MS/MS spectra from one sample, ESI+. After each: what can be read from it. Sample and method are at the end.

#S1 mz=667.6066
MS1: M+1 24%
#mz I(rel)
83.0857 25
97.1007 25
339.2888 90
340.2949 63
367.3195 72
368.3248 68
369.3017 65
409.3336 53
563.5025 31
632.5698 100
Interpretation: The ion is C41H80NO5+. The selected precursor is its M+1 isotope peak. tR 18.1 min. Energy setting: 30.

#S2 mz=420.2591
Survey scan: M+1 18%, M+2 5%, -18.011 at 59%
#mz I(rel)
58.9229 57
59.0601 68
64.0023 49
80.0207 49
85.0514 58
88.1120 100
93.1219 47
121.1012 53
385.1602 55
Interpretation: The ion is C20H38NO8+. This scan alone may not settle the call. Much of the strong signal is not assigned to this ion. tR 18.1 min. Energy setting: 30.

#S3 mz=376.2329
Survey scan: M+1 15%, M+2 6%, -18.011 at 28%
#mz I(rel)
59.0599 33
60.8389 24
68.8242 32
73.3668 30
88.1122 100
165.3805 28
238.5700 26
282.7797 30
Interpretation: Tentative composition C18H34NO7+. Another ion of the same compound would help confirm this. Much of the strong signal is not assigned to this ion. tR 18.1 min. Energy setting: 30.

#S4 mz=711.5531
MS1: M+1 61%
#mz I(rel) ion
79.0621 4
88.1118 5
102.1272 3
409.3305 8 C25H45O4+
421.3328 6
431.3069 4
443.3118 12 C26H44NaO4+
587.5009 11
609.4852 8
711.5529 100 C43H76NaO6+ (precursor)
Interpretation: Tentative composition C43H76NaO6+. tR 18.1 min. Energy setting: 30.

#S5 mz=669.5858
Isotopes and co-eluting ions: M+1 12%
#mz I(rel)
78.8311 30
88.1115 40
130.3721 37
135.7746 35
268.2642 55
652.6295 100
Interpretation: Tentative composition C40H78NO6+. The selected precursor is its M+1 isotope peak. tR 18.1 min. Energy setting: 30.

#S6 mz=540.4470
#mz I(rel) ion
61.9554 21
89.0595 100
96.9694 17
133.0860 69
153.0236 20
172.0727 17
177.1125 21
256.2626 47 C16H34NO+
311.2962 20
327.2025 37
Interpretation: Tentative composition C28H62NO8+. The spectrum may be mixed. tR 18.1 min. Energy setting: 30.

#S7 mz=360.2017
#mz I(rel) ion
69.2735 42
88.1116 100 C5H14N+
289.9243 45
Interpretation: Tentative composition C17H30NO7+. Another ion of the same compound would help confirm this. The spectrum may be mixed. tR 18.1 min. Energy setting: 30.

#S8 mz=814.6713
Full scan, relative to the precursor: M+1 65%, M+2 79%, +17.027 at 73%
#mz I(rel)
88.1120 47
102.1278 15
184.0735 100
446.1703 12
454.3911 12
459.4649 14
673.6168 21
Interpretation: Fragments with one fitting formula: 102.1278 C6H16N+, 88.1120 C5H14N+. No formula scored well. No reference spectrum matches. tR 18.1 min. Energy setting: 30.

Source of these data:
Organism: Caenorhabditis elegans
Acquired on: Thermo Orbitrap ID-X Tribrid
Genotype: wild type
Medium: NGM plates with OP50, 51 mM NaCl
Time: day 1 adult
Method: positive mode lipidomics, C18
Material: whole worms (day 1 adults)
This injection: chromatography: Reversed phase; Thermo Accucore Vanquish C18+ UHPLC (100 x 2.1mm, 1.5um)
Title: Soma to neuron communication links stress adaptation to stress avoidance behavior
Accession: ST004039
